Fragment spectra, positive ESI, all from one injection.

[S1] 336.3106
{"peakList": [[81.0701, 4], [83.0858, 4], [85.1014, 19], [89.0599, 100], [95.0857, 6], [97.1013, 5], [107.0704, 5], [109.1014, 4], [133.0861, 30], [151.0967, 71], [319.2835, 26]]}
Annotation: Likely Triethylene Glycol Monododecyl Ether, CCCCCCCCCCCCOCCOCCOCCO or a close isomer (C18H38O4, [M+NH4]+). (p = 0.72). Eluted at 331 s.
Candidates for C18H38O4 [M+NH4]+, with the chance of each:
  Triethylene Glycol Monododecyl Ether, CCCCCCCCCCCCOCCOCCOCCO, p=72%
  2-[2-[2-(10-methylundecoxy)ethoxy]ethoxy]ethanol, CC(C)CCCCCCCCCOCCOCCOCCO, p=6%
  2-[2-[2-(3-methylundecoxy)ethoxy]ethoxy]ethanol, CCCCCCCCC(C)CCOCCOCCOCCO, p=5%
  2-[2-[2-(9-methylundecoxy)ethoxy]ethoxy]ethanol, CCC(C)CCCCCCCCOCCOCCOCCO, p=4%
  2-[2-[2-(5-methylundecoxy)ethoxy]ethoxy]ethanol, CCCCCCC(C)CCCCOCCOCCOCCO, p=3%
  something else, p=10%
Assigned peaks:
  81.0701 = C6H9+
  83.0858 = C6H11+
  85.1014 = C6H13+
  95.0857 = C7H11+
  97.1013 = C7H13+
  107.0704 = C4H11O3+
  109.1014 = C8H13+
  151.0967 = C6H15O4+
  319.2835 = C18H39O4+ loss of NH3

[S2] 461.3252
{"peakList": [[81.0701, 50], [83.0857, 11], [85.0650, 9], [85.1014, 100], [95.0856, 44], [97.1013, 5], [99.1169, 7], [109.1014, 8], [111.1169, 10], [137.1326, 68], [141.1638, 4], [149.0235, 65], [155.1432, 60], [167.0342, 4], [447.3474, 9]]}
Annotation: Fragments with one fitting formula: 137.1326 C10H17+, 111.1169 C8H15+, 109.1014 C8H13+, 99.1169 C7H15+, 95.0856 C7H11+, 85.1014 C6H13+, 85.0650 C5H9O+, 83.0857 C6H11+, 81.0701 C6H9+. Tentative formulas, best first: C28H45O5+ 0.37. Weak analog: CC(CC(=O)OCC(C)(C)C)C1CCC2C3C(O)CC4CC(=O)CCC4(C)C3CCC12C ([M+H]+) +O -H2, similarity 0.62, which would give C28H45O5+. Eluted at 333 s.

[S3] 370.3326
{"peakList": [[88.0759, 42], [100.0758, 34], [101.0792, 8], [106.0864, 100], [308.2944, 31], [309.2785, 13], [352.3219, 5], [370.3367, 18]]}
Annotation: Likely the lipid FA 18:1 amide of diethanolamine (C22H43NO3, [M+H]+). (p = 0.87). Eluted at 334 s.
Assigned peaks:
  88.0759 = C4H10NO+
  100.0758 = C5H10NO+
  106.0864 = C4H12NO2+
  308.2944 = C20H38NO+ loss of C2H6O2
  309.2785 = C20H37O2+ loss of C2H7NO
  352.3219 = C22H42NO2+ loss of H2O

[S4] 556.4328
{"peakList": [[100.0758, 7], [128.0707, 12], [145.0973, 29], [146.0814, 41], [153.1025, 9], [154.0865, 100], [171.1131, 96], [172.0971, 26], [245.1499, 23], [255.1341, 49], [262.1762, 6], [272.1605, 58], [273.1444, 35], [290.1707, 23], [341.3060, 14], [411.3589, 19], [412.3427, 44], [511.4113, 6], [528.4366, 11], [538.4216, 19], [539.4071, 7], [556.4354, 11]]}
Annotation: C30H58N3O6+; most likely C30H57N3O6 as [M+H]+. No structure assigned. (p = 0.79). Eluted at 334 s.
Assigned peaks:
  100.0758 = C5H10NO+
  128.0707 = C6H10NO2+
  145.0973 = C6H13N2O2+
  146.0814 = C6H12NO3+
  153.1025 = C8H13N2O+
  154.0865 = C8H12NO2+
  171.1131 = C8H15N2O2+
  172.0971 = C8H14NO3+
  245.1499 = C11H21N2O4+
  255.1341 = C12H19N2O4+
  262.1762 = C11H24N3O4+
  272.1605 = C12H22N3O4+
  273.1444 = C12H21N2O5+
  290.1707 = C12H24N3O5+
  341.3060 = C21H41O3+
  411.3589 = C24H47N2O3+
  412.3427 = C24H46NO4+
  511.4113 = C29H55N2O5+ loss of CH3NO
  528.4366 = C29H58N3O5+ loss of CO
  538.4216 = C30H56N3O5+ loss of H2O
  539.4071 = C30H55N2O6+ loss of NH3
  556.4354 = C30H58N3O6+ (precursor)

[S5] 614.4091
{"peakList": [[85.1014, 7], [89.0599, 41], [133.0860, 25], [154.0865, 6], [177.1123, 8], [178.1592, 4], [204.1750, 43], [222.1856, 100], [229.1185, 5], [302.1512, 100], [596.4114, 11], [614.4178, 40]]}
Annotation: Fragments with one fitting formula: 89.0599 C4H9O2+, 85.1014 C6H13+. Eluted at 335 s.

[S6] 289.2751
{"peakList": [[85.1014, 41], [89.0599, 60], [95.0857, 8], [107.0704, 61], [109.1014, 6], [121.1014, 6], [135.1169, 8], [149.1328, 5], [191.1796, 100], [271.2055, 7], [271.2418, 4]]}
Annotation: C17H37O3+; most likely C17H36O3 as [M+H]+. No structure assigned. This scan alone may not settle the call. (p = 0.87). Eluted at 335 s.
Assigned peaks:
  85.1014 = C6H13+
  95.0857 = C7H11+
  107.0704 = C4H11O3+
  109.1014 = C8H13+
  121.1014 = C9H13+
  135.1169 = C10H15+
  149.1328 = C11H17+
  191.1796 = C14H23+ loss of C3H14O3

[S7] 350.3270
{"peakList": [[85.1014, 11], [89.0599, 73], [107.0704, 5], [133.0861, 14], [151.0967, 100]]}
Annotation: [M+NH4]+ of C19H40O4; a weak lead is 2-[2-(2-tridecoxyethoxy)ethoxy]ethanol, CCCCCCCCCCCCCOCCOCCOCCO or something close to it. (p = 0.50). Eluted at 336 s.
Candidates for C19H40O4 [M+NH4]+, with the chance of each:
  2-[2-(2-tridecoxyethoxy)ethoxy]ethanol, CCCCCCCCCCCCCOCCOCCOCCO, p=50%
  2-[2-(2-tridecan-2-yloxyethoxy)ethoxy]ethanol, CCCCCCCCCCCC(C)OCCOCCOCCO, p=9%
  something else, p=41%
Assigned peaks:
  85.1014 = C6H13+
  107.0704 = C4H11O3+
  151.0967 = C6H15O4+

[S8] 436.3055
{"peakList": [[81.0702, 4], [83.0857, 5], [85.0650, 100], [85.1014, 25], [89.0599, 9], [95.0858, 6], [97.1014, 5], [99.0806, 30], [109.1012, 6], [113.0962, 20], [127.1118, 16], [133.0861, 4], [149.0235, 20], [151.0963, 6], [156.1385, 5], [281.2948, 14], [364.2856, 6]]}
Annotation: Best ion formula, uncertain: C25H42NO5+. (p = 0.65). Eluted at 337 s.
Assigned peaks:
  81.0702 = C6H9+
  83.0857 = C6H11+
  85.0650 = C5H9O+
  85.1014 = C6H13+
  95.0858 = C7H11+
  97.1014 = C7H13+
  99.0806 = C6H11O+
  109.1012 = C8H13+
  113.0962 = C7H13O+
  127.1118 = C8H15O+
  149.0235 = C8H5O3+
  151.0963 = C6H15O4+
  156.1385 = C9H18NO+
  364.2856 = C22H38NO3+ loss of C3H4O2

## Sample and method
Organism: Amycolatopsis
Mass spectrometer: Q-Exactive
Study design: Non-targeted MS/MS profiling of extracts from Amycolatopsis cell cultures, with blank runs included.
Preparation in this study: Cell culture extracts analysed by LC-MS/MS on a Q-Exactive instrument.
Material: cell culture extract
Method: Q-Exactive LC-MS/MS
Study: Amycolatopsis Extracts
MassIVE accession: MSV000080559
